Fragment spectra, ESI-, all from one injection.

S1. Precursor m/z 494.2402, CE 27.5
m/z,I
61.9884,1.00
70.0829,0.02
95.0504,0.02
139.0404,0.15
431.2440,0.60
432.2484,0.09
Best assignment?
Fragments with one fitting formula: 139.0404 C7H7O3-. Formula candidates: C25H36NO9-, score 0.83.

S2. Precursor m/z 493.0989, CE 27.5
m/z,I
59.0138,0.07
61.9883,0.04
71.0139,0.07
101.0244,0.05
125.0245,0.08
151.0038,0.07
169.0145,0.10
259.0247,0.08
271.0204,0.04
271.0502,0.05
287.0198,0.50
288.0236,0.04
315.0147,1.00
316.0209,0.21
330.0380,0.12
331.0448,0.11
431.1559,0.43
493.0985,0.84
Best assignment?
Assigned ions: 259.0247 C13H7O6-, 169.0145 C7H5O5-, 125.0245 C6H5O3-, 101.0244 C4H5O3-, 71.0139 C3H3O2-, 59.0138 C2H3O2-. Tentatively Laricitrin 3-O-glucoside, COc1cc(-c2oc3cc(O)cc(O)c3c(=O)c2OC2OC(CO)C(O)C(O)C2O)cc(O)c1O or a related isomer (C22H22O13, [M-H]-). Class: Flavonoids.
Candidates for C22H22O13 [M-H]-, with the chance of each: 35% Laricitrin 3-O-glucoside, COc1cc(-c2oc3cc(O)cc(O)c3c(=O)c2OC2OC(CO)C(O)C(O)C2O)cc(O)c1O | 65% none of these

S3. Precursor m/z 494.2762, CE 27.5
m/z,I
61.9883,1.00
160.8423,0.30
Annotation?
Ion formula probably C26H40NO8-.

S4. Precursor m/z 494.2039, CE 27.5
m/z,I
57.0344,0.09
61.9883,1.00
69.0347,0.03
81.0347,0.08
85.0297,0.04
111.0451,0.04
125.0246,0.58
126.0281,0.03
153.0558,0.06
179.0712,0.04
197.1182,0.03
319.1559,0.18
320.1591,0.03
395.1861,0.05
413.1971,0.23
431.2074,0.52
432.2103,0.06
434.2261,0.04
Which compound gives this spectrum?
Formula candidates: C24H32NO10-, score 0.81. Under C24H32NO10-: main product ions: 319.1559 C18H23O5-, 153.0558 C8H9O3-, 125.0246 C6H5O3-, 81.0347 C5H5O-, 57.0344 C3H5O-.

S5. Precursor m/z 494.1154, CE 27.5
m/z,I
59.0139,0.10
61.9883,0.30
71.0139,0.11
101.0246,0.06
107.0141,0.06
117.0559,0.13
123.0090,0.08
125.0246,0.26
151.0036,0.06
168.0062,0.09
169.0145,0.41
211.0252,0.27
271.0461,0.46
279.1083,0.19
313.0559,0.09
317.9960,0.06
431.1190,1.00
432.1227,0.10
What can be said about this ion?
Fragments with one fitting formula: 125.0246 C6H5O3-, 117.0559 C5H9O3-, 101.0246 C4H5O3-, 71.0139 C3H3O2-, 59.0139 C2H3O2-.

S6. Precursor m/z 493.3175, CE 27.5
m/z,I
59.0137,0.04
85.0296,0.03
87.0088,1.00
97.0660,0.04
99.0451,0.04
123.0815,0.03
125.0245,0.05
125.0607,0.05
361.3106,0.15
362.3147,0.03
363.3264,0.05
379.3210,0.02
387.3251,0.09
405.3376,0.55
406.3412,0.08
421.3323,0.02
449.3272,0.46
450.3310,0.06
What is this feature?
Mass differences fit CO2 to 449.3272. Peaks explained: 449.3272 C27H45O5-, 405.3376 C26H45O3-, 363.3264 C24H43O2-, 125.0607 C7H9O2-, 125.0245 C6H5O3-, 87.0088 C3H3O3-. Ion C28H45O7-, likely [M-H]- of C28H46O7; structure open.

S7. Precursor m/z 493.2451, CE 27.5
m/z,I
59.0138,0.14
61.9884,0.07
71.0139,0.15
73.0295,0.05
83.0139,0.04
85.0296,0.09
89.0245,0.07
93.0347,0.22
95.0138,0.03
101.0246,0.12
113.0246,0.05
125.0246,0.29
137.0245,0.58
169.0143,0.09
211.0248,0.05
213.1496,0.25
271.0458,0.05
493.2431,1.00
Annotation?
Formula candidates: C26H37O9-, score 0.74. Under C26H37O9-: fragments: 213.1496 C12H21O3-, 137.0245 C7H5O3-, 125.0246 C6H5O3-.

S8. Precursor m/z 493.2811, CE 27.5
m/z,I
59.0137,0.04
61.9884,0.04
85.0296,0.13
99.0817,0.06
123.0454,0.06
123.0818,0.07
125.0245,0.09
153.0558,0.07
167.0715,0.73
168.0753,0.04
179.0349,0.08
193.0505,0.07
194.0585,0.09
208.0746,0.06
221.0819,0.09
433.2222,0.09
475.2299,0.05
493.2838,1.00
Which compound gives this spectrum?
Formula candidates: C27H41O8-, score 0.89. Top candidate: [M-H]- of C27H42O8. Under C27H41O8-: peaks explained: 167.0715 C9H11O3-, 85.0296 C4H5O2-.

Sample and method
Species named by the depositors: Syzygium hancei
Instrument: Q Exactive
Project: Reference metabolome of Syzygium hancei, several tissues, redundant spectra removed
